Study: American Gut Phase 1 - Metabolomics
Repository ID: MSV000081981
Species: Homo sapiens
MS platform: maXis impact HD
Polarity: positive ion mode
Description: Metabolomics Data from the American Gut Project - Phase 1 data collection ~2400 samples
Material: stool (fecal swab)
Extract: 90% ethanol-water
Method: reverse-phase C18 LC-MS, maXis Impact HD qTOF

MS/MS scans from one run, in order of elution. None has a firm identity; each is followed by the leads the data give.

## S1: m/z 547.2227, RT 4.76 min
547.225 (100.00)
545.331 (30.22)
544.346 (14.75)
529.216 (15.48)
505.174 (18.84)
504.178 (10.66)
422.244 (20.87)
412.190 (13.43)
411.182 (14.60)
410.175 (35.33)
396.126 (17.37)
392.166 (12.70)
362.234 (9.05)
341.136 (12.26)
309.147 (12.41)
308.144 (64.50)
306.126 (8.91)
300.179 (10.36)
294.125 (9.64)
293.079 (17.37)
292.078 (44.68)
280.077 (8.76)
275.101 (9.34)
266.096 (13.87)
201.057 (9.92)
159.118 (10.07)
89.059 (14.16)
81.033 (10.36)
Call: Small ions: 89.059 C4H9O2+. Commonly read as 89.059 (polyethylene glycol unit), though other structures fit.

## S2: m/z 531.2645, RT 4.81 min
531.268 (55.27) (precursor)
497.311 (3.50)
422.214 (16.24) (C26H29FNO3+)
397.241 (21.94)
396.234 (100.00)
379.227 (5.31) (C25H31O3+)
378.226 (8.51)
361.212 (4.49) (C20H29N2O4+)
360.211 (5.83)
354.181 (3.67)
336.175 (14.81) (C25H22N+)
336.135 (3.80)
335.171 (3.76)
319.166 (6.60)
318.164 (13.43)
293.161 (4.10)
292.152 (21.29)
289.126 (3.37)
278.135 (3.67)
277.126 (4.79)
276.118 (26.86) (C19H15FN+)
262.101 (5.22)
251.107 (12.05)
250.103 (50.59) (C17H13FN+)
249.095 (4.71)
248.087 (3.71)
238.105 (7.17)
233.080 (3.45)
Call: Ion C32H36FN2O4+, likely [M+H]+ of C32H35FN2O4; structure open. Class: Pyrroles.
Possible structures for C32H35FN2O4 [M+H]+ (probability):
CC(O)CC(O)CCn1c(-c2ccc(F)cc2)c(-c2ccccc2)c(C(=O)Nc2ccc(O)cc2)c1C(C)C (in silico), p=13%
CC(O)CC(O)CCn1c(-c2ccc(F)cc2)c(-c2ccccc2)c(C(=O)Nc2ccccc2O)c1C(C)C (in silico), p=7%
something else, p=80%

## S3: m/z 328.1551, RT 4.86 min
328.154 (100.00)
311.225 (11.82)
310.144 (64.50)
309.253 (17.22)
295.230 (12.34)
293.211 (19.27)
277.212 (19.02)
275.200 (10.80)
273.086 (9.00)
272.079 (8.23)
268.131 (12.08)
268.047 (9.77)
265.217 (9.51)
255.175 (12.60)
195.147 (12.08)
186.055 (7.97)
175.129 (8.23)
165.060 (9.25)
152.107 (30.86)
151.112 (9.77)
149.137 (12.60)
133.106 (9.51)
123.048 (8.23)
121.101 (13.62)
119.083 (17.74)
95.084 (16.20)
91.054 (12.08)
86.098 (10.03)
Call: Ion formula probably C19H22NO4+.

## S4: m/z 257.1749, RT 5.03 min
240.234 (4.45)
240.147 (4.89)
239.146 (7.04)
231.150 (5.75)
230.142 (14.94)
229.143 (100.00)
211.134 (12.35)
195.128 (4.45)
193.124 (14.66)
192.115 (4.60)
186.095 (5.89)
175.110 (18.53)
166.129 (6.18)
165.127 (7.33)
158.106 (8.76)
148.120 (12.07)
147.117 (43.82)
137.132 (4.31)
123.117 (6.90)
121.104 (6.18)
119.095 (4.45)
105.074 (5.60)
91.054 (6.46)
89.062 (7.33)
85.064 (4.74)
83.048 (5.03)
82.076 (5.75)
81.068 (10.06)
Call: Ion formula probably C14H25O4+.

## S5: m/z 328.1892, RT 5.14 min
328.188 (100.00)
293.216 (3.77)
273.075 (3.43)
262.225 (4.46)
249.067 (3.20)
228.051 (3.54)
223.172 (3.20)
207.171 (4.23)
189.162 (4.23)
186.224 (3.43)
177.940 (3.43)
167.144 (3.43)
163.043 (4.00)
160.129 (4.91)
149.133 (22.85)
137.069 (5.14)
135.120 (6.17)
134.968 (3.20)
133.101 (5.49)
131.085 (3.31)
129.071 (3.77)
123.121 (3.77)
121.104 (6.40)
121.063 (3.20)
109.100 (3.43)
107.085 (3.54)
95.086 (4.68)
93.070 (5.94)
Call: The ion is C18H27NNaO3+. This ion alone may not settle the call.

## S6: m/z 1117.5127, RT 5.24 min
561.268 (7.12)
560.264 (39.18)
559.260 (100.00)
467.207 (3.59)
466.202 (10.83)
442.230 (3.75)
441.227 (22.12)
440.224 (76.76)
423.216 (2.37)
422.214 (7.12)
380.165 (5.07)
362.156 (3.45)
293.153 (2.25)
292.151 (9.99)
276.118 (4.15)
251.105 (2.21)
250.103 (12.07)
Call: The ion is C66H71F2N4O10+. This ion alone may not settle the call. Some main peaks are unassigned, so the spectrum may be mixed.

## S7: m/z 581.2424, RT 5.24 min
581.241 (100.00) (precursor)
579.277 (2.80)
579.195 (1.83)
559.256 (1.64)
547.365 (1.71)
537.188 (1.74)
521.219 (2.32) (C31H32NNaO5+•)
520.250 (1.74)
519.243 (4.93) (C32H33FN2NaO2+ (loss of CH2O3))
489.186 (2.19)
488.180 (3.80)
474.153 (1.42)
473.153 (3.67)
466.205 (1.61) (C27H29FNO5+)
462.209 (1.77)
455.146 (3.03)
441.243 (1.54)
440.928 (1.61)
440.224 (3.54) (C26H31FNO4+)
437.200 (1.67)
337.233 (1.42) (C24H30F+)
292.146 (2.03)
276.117 (3.44)
250.102 (3.22) (C17H13FN+)
175.113 (1.77) (C9H16FO2+)
166.130 (1.42)
147.117 (1.51) (C11H15+)
137.063 (1.80)
Call: Ion C33H35FN2NaO5+, likely [M+Na]+ of C33H35FN2O5; structure open. Class: Pyrroles.
Possible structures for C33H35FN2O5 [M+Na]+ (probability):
CC(C)n1c(CCC(O)CC(O)CC(=O)O)c(-c2ccc(F)cc2)c(-c2ccccc2)c1C(=O)Nc1ccccc1, p=24%
something else, p=76%

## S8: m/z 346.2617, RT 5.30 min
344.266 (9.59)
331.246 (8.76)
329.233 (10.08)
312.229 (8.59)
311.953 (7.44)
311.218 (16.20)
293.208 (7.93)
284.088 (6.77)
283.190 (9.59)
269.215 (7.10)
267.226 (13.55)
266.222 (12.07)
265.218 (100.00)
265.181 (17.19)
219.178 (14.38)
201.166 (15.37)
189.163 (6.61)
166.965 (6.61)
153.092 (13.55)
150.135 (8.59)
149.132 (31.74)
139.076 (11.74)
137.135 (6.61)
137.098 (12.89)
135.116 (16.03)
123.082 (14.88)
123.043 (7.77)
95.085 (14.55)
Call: Small ions: 139.076 C8H11O2+, 135.116 C10H15+.

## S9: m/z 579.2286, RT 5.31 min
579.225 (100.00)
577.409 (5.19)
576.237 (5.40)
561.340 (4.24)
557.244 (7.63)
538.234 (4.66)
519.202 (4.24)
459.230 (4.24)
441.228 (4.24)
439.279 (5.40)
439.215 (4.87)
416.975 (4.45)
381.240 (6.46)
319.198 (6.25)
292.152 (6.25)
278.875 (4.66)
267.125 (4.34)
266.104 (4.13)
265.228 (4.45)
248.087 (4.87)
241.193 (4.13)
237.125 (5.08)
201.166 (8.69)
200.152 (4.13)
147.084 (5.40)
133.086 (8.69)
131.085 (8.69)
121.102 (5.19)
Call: The ion is C33H33FN2NaO5+. This ion alone may not settle the call.

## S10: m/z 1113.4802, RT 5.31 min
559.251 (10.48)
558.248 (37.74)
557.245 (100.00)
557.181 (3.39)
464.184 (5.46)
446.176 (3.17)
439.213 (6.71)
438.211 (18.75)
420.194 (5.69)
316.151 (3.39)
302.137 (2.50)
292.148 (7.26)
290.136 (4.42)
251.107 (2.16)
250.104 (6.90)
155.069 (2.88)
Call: Ion formula probably C66H67F2N4O10+. This ion alone may not settle the call. Some main peaks are unassigned, so the spectrum may be mixed.

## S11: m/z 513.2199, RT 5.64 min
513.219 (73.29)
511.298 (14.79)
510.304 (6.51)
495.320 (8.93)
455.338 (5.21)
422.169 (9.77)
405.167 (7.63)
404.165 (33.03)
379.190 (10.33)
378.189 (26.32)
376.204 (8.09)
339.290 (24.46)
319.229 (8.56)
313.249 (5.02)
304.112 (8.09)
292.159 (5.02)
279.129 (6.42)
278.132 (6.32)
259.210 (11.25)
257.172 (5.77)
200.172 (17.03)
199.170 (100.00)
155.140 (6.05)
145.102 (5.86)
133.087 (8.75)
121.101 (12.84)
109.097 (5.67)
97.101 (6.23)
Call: Small ions: 121.101 C9H13+, 97.101 C7H13+.

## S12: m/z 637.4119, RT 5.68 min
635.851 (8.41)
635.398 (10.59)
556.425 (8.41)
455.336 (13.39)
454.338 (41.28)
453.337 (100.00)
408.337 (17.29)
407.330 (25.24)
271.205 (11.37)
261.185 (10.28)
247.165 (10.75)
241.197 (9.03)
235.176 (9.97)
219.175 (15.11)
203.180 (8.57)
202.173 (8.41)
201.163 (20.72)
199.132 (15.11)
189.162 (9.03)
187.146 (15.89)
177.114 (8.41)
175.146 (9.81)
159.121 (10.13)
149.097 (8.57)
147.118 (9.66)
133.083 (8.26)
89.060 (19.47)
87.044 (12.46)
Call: Small ions: 89.060 C4H9O2+, 87.044 C4H7O2+. Commonly read as 89.060 (polyethylene glycol unit), though other structures fit.

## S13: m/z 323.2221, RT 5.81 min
309.155 (7.78)
301.160 (7.56)
291.246 (5.83)
278.180 (5.40)
277.217 (12.31) (C18H29O2+ (loss of CH2O2))
277.177 (76.46)
249.193 (11.23)
236.121 (8.21)
221.186 (8.86)
203.181 (5.18)
172.013 (4.97)
169.102 (5.83) (C13H13+)
167.107 (5.83) (C10H15O2+)
165.091 (4.97) (C10H13O2+)
161.096 (6.26) (C11H13O+)
151.109 (5.83)
149.978 (5.83)
149.089 (5.83)
147.123 (5.40)
143.084 (5.40)
138.062 (5.18)
137.061 (100.00) (C8H9O2+)
137.031 (5.18)
133.099 (5.83)
99.114 (6.91)
97.130 (6.26)
83.089 (6.91)
81.068 (8.21)
Call: Ion C19H31O4+, likely [M+H]+ of C19H30O4; structure open.
Possible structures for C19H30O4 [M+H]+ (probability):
Rapanone, CCCCCCCCCCCCCC1=C(O)C(=O)C=C(O)C1=O, p=19%
8-Gingerol, CCCCCCCC(O)CC(=O)CCc1ccc(O)c(OC)c1, p=6%
COc1cc(CC(O)C(=O)CC(C)CCCC(C)C)ccc1O, p=4%
something else, p=71%

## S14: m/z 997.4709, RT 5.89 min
521.217 (2.01)
501.242 (4.73)
500.243 (34.42)
499.240 (100.00)
407.186 (6.16)
406.183 (19.64) (C22H26F2NO4+)
382.203 (2.41)
381.204 (18.31)
380.202 (69.82)
346.123 (2.53)
339.156 (9.00)
338.154 (18.09) (C24H20NO+)
337.151 (2.81)
320.145 (5.24)
238.102 (5.21) (C16H13FN+)
Call: Ion C62H63F2N4O6+, likely [2M+H]+ of C31H31FN2O3; structure open. This ion alone may not settle the call.

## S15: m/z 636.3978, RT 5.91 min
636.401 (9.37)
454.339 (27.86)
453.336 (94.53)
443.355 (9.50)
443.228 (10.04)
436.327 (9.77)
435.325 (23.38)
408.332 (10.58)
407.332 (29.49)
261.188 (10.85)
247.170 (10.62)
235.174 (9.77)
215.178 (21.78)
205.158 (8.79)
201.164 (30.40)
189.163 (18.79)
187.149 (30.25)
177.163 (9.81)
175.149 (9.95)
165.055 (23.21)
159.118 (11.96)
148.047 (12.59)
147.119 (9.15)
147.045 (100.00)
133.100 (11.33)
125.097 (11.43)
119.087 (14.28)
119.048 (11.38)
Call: Small ions: 159.118 C12H15+, 125.097 C8H13O+.

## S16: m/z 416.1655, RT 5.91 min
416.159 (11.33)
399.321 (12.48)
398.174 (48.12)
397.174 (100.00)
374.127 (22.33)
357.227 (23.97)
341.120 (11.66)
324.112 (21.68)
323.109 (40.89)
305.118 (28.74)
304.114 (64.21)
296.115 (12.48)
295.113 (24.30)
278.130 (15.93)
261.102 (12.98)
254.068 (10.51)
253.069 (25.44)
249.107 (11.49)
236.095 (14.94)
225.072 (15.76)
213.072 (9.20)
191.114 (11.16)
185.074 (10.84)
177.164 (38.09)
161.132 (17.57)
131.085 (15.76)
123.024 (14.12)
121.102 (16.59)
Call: Small ions: 161.132 C12H17+, 131.085 C10H11+.

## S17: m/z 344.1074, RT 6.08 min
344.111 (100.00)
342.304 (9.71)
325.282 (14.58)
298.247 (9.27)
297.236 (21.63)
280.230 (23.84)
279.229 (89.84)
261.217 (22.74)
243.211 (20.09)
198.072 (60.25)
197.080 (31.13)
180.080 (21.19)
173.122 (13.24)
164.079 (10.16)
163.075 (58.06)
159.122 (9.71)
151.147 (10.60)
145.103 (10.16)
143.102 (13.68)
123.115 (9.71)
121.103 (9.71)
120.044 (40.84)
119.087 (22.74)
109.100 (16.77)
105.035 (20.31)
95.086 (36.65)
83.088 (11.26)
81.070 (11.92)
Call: Small ions: 95.086 C7H11+, 81.070 C6H9+.

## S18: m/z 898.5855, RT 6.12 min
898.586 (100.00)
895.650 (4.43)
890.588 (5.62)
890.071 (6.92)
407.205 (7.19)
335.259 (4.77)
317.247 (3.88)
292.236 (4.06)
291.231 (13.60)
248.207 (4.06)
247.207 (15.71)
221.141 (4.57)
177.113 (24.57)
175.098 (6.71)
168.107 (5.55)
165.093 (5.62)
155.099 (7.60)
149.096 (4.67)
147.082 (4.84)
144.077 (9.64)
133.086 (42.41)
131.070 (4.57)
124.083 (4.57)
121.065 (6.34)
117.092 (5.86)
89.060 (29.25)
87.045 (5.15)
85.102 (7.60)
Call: Small ions: 149.096 C10H13O+, 144.077 C5H10N3O2+, 133.086 C6H13O3+, 131.070 C6H11O3+, 121.065 C8H9O+, 89.060 C4H9O2+. Commonly read as 133.086 (polyethylene glycol unit), 89.060 (polyethylene glycol unit), though other structures fit.

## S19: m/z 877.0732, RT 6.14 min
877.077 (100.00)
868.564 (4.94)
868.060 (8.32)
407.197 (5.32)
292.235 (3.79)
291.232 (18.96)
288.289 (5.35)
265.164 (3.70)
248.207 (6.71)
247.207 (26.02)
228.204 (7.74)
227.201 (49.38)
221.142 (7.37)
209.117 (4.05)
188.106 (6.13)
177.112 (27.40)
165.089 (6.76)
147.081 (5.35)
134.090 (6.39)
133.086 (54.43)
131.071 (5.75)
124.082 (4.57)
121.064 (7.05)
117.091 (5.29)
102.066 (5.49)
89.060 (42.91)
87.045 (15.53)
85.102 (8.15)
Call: Small ions: 133.086 C6H13O3+, 131.071 C6H11O3+, 121.064 C8H9O+, 117.091 C6H13O2+, 102.066 C3H8N3O+, 89.060 C4H9O2+, 87.045 C4H7O2+, 85.102 C6H13+. Commonly read as 133.086 (polyethylene glycol unit), 89.060 (polyethylene glycol unit), though other structures fit.
